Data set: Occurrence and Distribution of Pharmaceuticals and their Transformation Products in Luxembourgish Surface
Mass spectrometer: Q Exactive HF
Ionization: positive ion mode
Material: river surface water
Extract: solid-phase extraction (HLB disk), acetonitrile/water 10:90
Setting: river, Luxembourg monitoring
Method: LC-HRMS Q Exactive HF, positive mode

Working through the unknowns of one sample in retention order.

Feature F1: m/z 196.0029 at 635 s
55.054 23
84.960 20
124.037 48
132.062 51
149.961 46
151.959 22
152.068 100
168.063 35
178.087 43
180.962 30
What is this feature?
Reads as inorganic or metal-containing ion. Confidence 0.80.

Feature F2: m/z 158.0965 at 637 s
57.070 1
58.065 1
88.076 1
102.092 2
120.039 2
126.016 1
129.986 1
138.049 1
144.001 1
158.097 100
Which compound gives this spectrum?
The ion is C11H12N+. A better scan would help confirm this.

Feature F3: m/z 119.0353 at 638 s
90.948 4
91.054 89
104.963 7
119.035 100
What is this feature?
Tentative composition C5H3N4+. This ion alone may not settle the call.
